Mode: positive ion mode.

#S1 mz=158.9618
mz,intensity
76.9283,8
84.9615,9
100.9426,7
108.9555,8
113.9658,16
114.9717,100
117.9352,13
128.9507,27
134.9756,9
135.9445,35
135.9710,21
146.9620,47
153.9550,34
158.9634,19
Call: Reads as inorganic or metal-containing ion. It comes off at 12.8 min.

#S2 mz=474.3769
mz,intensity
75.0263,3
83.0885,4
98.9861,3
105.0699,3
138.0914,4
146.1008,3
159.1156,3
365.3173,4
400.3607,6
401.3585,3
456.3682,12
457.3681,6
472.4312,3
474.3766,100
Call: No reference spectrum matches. Formula: undetermined. By mass alone: 138.0914 C8H12NO+, 105.0699 C8H9+. It comes off at 11.7 min.

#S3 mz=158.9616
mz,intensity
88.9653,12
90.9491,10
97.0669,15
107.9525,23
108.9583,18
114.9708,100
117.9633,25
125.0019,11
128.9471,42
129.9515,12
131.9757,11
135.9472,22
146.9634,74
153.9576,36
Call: Reads as inorganic or metal-containing ion. It comes off at 12.9 min.

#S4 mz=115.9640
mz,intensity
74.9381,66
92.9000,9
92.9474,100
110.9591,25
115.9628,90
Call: Reads as inorganic or metal-containing ion. It comes off at 12.8 min.

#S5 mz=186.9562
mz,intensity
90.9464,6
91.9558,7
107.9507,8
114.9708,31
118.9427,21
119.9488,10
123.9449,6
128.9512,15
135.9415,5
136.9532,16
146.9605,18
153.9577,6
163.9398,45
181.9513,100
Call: Reads as inorganic or metal-containing ion. It comes off at 11.1 min.

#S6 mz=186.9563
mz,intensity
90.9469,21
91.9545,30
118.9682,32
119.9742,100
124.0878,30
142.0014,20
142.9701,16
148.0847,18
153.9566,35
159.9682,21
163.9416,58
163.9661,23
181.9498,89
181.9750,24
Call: Reads as inorganic or metal-containing ion. It comes off at 12.7 min.

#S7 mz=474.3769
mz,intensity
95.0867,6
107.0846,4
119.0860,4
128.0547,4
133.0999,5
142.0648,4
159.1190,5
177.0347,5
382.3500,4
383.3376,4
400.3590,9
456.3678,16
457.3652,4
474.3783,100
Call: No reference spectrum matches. Formula: undetermined. By mass alone: 142.0648 C10H8N+, 119.0860 C9H11+. It comes off at 11.7 min.

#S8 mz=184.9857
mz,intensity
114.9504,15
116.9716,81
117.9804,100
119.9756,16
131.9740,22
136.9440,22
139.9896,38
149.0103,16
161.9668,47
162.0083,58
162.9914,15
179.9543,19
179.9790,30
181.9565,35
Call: Reads as inorganic or metal-containing ion. It comes off at 12.8 min.

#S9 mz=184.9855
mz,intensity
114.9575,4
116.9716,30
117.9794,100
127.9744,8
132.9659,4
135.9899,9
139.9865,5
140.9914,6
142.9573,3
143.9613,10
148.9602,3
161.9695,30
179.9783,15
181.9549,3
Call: Reads as inorganic or metal-containing ion. It comes off at 12.8 min.

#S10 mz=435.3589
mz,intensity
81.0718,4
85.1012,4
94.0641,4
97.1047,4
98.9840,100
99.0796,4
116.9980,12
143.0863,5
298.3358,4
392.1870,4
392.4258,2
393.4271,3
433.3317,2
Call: Likely formula C24H51O4P ([M+H]+, ion C24H52O4P+). Class: Organic phosphoric acids and derivatives. It comes off at 11.8 min.
Ranked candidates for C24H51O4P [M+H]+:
- Tris(2-ethylhexyl)phosphate, CCCCC(CC)COP(=O)(OCC(CC)CCCC)OCC(CC)CCCC, p=0.30
- dodecyl dihexyl phosphate, CCCCCCCCCCCCOP(=O)(OCCCCCC)OCCCCCC, p=0.05
- something else, p=0.65

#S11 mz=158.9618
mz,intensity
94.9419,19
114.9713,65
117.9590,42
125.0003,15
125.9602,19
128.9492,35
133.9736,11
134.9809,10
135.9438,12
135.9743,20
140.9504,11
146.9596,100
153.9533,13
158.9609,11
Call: Reads as inorganic or metal-containing ion. It comes off at 12.8 min.

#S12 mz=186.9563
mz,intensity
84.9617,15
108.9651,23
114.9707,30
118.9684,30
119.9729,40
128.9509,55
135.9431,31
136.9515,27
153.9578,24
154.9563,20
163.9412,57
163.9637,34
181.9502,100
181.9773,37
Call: Reads as inorganic or metal-containing ion. It comes off at 12.8 min.

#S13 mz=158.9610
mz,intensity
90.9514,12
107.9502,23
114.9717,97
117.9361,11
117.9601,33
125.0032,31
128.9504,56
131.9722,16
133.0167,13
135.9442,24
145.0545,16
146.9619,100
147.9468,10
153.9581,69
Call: Reads as inorganic or metal-containing ion. It comes off at 12.9 min.

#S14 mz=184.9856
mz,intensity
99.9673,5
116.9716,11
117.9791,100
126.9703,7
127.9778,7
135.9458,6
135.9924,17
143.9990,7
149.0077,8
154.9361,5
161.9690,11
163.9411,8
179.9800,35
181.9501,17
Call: Reads as inorganic or metal-containing ion. It comes off at 12.8 min.

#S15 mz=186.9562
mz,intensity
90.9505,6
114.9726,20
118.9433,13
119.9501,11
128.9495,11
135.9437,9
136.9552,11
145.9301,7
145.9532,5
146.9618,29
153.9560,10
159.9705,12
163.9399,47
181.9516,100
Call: Reads as inorganic or metal-containing ion. It comes off at 11.1 min.

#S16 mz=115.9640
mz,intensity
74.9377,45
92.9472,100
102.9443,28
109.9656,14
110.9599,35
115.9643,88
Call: Reads as inorganic or metal-containing ion. It comes off at 12.7 min.

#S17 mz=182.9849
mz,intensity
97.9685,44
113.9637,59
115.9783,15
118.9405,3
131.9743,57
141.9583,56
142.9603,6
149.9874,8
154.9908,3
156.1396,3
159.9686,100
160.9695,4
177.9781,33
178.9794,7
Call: Reads as inorganic or metal-containing ion. It comes off at 11.0 min.

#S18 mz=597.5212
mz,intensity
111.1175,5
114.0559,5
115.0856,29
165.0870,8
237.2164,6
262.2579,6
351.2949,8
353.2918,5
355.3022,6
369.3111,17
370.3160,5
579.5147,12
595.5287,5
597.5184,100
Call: Best ion formula, uncertain: C35H69N2O5+. This scan alone may not settle the call. It comes off at 11.8 min.

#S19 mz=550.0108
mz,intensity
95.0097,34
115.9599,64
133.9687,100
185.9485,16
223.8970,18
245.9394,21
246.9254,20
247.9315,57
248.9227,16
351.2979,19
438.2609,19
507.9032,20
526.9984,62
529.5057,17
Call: Reads as inorganic or metal-containing ion. It comes off at 11.2 min.

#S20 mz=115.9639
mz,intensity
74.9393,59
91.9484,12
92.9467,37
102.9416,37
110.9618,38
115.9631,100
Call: Reads as inorganic or metal-containing ion. It comes off at 12.8 min.

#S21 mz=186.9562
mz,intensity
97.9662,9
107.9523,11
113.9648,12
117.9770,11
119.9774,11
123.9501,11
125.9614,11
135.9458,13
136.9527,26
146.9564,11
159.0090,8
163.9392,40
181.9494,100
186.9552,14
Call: Reads as inorganic or metal-containing ion. It comes off at 12.9 min.

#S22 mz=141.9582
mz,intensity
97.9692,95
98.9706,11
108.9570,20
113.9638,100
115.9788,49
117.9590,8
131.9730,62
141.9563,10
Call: Reads as inorganic or metal-containing ion. It comes off at 11.2 min.

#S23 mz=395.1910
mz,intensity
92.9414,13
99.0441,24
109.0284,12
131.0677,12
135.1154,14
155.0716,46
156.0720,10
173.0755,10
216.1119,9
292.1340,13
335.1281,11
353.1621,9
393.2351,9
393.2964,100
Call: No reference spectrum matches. Formula: undetermined. By mass alone: 109.0284 C6H5O2+, 99.0441 C5H7O2+. It comes off at 11.4 min.

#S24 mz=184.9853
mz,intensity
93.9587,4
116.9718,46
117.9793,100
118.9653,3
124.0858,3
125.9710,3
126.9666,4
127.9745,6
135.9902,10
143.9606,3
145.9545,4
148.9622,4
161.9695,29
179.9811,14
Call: Reads as inorganic or metal-containing ion. It comes off at 12.8 min.

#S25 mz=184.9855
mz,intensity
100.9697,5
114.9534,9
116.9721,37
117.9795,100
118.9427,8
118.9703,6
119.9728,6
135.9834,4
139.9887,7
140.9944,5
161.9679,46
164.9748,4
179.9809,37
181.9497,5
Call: Reads as inorganic or metal-containing ion. It comes off at 12.7 min.

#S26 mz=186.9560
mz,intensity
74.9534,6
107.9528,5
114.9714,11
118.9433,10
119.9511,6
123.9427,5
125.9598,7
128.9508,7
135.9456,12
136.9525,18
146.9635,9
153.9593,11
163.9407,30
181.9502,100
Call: Reads as inorganic or metal-containing ion. It comes off at 11.1 min.

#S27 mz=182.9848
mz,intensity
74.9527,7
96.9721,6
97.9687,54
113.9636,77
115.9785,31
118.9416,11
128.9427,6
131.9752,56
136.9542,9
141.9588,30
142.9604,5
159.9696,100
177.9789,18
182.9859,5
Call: Reads as inorganic or metal-containing ion. It comes off at 11.1 min.

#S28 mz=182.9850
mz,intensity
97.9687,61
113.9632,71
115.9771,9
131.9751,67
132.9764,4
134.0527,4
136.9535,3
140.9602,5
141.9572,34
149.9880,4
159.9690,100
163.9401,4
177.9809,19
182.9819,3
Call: Reads as inorganic or metal-containing ion. It comes off at 11.1 min.

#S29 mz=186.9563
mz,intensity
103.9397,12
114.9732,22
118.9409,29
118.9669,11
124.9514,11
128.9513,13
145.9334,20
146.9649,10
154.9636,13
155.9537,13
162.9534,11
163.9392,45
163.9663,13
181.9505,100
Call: Reads as inorganic or metal-containing ion. It comes off at 12.9 min.

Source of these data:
Source: Homo sapiens
MS platform: maXis
Preparation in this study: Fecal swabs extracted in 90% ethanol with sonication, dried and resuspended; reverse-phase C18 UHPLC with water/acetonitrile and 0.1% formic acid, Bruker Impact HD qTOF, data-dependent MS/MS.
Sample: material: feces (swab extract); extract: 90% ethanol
Dataset: AMG 500 09202016
